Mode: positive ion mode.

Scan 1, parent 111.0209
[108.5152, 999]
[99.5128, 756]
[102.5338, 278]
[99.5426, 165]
Best ion formula, uncertain: C2H8O3P+. A better scan would help confirm this. Much of the strong signal is not assigned to this ion. Elutes at 469 s.

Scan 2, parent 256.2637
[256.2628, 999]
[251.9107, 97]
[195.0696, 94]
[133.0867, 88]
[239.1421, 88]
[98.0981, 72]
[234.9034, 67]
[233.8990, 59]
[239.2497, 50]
Best ion formula, uncertain: C16H34NO+. A better scan would help confirm this. Elutes at 491 s.

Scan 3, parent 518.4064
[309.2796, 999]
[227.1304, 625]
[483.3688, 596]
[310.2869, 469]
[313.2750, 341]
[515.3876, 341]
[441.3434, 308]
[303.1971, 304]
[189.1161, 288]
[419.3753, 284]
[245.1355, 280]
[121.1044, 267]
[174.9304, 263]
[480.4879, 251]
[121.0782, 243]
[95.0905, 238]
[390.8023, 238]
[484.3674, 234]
Ion formula C28H56NO7+; adduct and structure open. A better scan would help confirm this. Elutes at 483 s.

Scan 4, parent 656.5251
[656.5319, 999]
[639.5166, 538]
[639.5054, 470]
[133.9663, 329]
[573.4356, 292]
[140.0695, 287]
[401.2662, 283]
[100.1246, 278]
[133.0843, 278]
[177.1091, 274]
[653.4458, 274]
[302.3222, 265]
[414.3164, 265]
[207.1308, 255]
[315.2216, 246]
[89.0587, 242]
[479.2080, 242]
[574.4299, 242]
Best ion formula, uncertain: C34H74NO10+. A better scan would help confirm this. Elutes at 490 s.

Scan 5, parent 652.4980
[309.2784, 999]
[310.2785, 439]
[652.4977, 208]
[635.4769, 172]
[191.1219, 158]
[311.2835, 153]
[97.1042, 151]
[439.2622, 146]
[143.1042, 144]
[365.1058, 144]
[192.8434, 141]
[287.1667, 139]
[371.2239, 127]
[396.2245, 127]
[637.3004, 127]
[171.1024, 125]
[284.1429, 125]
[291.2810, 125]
Ion formula C34H70NO10+; adduct and structure open. A better scan would help confirm this. Elutes at 480 s.

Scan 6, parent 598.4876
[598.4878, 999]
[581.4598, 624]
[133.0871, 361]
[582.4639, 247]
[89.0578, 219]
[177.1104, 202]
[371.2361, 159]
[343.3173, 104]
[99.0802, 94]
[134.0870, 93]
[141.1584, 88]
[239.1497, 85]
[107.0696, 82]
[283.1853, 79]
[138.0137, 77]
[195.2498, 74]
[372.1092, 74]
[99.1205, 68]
Best ion formula, uncertain: C31H68NO9+. Elutes at 471 s.

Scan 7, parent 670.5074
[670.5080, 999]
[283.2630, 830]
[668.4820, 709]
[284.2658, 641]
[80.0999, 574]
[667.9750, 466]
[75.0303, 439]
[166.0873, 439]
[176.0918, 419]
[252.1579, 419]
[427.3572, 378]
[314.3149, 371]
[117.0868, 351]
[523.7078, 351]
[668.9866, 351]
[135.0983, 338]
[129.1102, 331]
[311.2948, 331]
Ion formula C34H72NO11+; adduct and structure open. A better scan would help confirm this. Elutes at 470 s.

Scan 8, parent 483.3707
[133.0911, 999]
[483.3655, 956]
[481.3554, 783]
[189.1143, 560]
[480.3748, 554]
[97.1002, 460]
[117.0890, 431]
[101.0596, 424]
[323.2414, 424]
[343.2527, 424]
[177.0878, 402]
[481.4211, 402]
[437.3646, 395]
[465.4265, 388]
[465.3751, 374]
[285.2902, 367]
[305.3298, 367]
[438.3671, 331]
Neutral losses: CH2O2 to 437.3646. Small ions: 97.1002 C7H13+. No formula scored well. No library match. Elutes at 484 s.

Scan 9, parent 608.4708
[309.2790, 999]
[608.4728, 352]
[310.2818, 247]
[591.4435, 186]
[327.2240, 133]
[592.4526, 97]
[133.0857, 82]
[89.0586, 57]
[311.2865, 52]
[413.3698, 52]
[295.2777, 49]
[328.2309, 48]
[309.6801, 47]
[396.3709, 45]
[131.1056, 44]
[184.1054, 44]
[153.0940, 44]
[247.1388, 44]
Neutral losses: NH3 to 591.4435. Small ions: 89.0586 C4H9O2+. No formula scored well. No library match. Elutes at 480 s.

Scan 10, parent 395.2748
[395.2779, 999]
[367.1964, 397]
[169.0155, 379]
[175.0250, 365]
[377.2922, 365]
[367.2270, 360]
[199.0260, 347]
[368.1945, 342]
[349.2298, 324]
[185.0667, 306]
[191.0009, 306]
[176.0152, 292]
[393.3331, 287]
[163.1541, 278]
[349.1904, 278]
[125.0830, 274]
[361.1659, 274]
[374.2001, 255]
Best ion formula, uncertain: C21H40NaO5+. This ion alone may not settle the call. Much of the strong signal is not assigned to this ion. Elutes at 473 s.

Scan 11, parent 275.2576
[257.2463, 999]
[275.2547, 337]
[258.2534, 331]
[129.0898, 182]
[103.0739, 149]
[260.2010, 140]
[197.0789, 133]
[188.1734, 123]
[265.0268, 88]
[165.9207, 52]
C16H35O3+; most likely C16H34O3 as [M+H]+. No structure assigned. Elutes at 473 s.
Peaks: m/z 103.0739 C5H11O2+; m/z 129.0898 C7H13O2+; m/z 257.2463 C16H33O2+ loss of H2O; m/z 275.2547 C16H35O3+ (precursor)

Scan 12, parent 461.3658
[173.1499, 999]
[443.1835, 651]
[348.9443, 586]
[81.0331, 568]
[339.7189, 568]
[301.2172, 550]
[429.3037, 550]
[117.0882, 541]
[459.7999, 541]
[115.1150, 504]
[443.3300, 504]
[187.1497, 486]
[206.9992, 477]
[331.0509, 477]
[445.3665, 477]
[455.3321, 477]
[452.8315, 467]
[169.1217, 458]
Best ion formula, uncertain: C29H49O4+. A better scan would help confirm this. Much of the strong signal is not assigned to this ion. Elutes at 490 s.

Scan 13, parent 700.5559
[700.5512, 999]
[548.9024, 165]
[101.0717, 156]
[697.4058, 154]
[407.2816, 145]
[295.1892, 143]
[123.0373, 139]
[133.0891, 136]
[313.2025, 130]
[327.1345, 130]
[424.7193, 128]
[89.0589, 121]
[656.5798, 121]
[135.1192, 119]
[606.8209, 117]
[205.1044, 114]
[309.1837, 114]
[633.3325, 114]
Best ion formula, uncertain: C36H78NO11+. A better scan would help confirm this. Elutes at 489 s.

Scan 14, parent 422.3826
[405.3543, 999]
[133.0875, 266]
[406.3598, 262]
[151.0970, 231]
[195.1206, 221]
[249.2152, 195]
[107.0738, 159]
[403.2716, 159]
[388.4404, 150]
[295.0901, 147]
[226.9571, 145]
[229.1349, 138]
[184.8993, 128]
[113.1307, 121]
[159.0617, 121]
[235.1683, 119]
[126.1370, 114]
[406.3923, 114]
Best ion formula, uncertain: C23H52NO5+. A better scan would help confirm this. Much of the strong signal is not assigned to this ion. Elutes at 476 s.

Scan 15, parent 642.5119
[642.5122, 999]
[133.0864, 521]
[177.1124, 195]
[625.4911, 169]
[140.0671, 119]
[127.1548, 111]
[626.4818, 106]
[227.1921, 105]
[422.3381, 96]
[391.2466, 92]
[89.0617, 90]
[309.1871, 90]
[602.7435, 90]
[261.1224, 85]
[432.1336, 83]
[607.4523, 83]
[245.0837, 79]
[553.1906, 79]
Ion formula C33H72NO10+; adduct and structure open. A better scan would help confirm this. Elutes at 469 s.

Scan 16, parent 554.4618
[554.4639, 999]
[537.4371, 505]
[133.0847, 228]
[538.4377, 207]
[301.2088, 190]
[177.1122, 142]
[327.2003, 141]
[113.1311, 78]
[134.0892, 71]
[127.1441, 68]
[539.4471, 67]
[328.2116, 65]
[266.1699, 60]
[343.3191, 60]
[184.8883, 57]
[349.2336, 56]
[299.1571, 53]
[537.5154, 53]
[M+NH4]+ of C29H60O8; a weak lead is CCCCCCCCCCCCCCCOCCOCCOCCOCCOCCOCCOCCO or something close to it. A better scan would help confirm this. Elutes at 473 s.
Chance of each structure for C29H60O8 [M+NH4]+: CCCCCCCCCCCCCCCOCCOCCOCCOCCOCCOCCOCCO (61%); not listed (39%)
Peaks: m/z 113.1311 C8H17+; m/z 327.2003 C14H31O8+; m/z 537.4371 C29H61O8+ loss of NH3; m/z 554.4639 C29H64NO8+ (precursor)

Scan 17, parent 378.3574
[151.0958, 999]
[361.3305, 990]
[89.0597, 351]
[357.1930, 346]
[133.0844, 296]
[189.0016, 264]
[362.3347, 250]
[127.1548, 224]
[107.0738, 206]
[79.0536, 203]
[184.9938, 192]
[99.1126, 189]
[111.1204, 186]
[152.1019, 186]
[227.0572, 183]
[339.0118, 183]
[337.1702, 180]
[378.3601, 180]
Best ion formula, uncertain: C21H48NO4+. A better scan would help confirm this. Much of the strong signal is not assigned to this ion. Elutes at 480 s.

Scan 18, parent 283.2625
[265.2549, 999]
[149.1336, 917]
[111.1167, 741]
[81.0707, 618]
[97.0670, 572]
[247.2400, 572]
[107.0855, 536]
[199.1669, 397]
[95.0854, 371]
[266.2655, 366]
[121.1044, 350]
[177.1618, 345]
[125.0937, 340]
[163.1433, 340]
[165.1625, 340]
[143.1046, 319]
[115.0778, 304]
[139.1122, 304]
Ion formula C18H35O2+; adduct and structure open. Much of the strong signal is not assigned to this ion. Elutes at 482 s.

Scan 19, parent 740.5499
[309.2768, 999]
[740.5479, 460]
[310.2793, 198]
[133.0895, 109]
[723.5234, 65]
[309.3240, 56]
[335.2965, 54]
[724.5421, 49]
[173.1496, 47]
Best ion formula, uncertain: C38H78NO12+. Elutes at 473 s.
Peaks: m/z 309.2768 C20H37O2+; m/z 335.2965 C22H39O2+; m/z 723.5234 C38H75O12+ loss of NH3; m/z 740.5479 C38H78NO12+ (precursor)

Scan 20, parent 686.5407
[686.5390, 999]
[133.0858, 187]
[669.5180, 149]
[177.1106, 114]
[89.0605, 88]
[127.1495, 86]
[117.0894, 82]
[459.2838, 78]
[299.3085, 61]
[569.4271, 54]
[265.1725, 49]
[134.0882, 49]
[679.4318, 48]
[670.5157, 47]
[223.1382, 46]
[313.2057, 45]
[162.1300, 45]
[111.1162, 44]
Best ion formula, uncertain: C35H76NO11+. Elutes at 471 s.

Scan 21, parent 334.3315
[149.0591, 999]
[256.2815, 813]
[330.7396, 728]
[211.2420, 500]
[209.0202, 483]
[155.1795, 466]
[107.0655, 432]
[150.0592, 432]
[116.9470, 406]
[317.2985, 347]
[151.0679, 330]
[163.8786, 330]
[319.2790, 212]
Best ion formula, uncertain: C19H44NO3+. A better scan would help confirm this. Much of the strong signal is not assigned to this ion. Elutes at 482 s.

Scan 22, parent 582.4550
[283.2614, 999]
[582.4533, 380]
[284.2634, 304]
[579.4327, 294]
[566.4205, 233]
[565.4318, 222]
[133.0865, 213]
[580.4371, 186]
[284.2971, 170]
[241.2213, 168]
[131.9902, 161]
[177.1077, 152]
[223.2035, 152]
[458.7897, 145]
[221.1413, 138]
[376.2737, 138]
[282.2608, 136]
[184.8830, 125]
Best ion formula, uncertain: C30H64NO9+. This spectrum alone may not be enough to confirm it. Elutes at 472 s.

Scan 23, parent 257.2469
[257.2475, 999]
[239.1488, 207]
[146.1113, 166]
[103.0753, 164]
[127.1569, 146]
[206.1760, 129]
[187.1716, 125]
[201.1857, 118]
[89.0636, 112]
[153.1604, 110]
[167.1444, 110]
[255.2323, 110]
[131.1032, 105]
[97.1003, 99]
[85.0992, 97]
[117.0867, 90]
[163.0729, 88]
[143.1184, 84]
Best ion formula, uncertain: C16H33O2+. Elutes at 473 s.

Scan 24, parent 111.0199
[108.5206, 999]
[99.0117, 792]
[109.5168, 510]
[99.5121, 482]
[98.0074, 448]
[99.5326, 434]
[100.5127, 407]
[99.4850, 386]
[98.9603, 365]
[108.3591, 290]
Best ion formula, uncertain: C2H8O3P+. A better scan would help confirm this. Much of the strong signal is not assigned to this ion. Elutes at 481 s.

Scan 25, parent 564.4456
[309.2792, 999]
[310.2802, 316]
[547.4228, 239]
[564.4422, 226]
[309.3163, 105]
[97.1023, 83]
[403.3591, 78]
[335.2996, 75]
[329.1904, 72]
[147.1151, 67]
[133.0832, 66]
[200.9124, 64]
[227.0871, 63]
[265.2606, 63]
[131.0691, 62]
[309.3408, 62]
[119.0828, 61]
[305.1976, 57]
Best ion formula, uncertain: C30H62NO8+. Elutes at 481 s.
Chance of each structure for C30H58O8 [M+NH4]+: CCCCCCCCC=CCCCCCCCC(=O)OCCOCCOCCOCCOCCOCCO (20%); not listed (80%)
Peaks: m/z 97.1023 C7H13+; m/z 131.0691 C6H11O3+; m/z 305.1976 C15H29O6+; m/z 309.2792 C20H37O2+; m/z 309.3163 C21H41O+; m/z 403.3591 C27H47O2+; m/z 547.4228 C30H59O8+ loss of NH3; m/z 564.4422 C30H62NO8+ (precursor)

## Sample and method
Species: Homo sapiens
MS platform: maXis
Method: C18 positive ESI, maXis Q-TOF
Clinical group: healthy
Time: week 9
Material: skin swab, Arm
Treatment: personal products resumed
Data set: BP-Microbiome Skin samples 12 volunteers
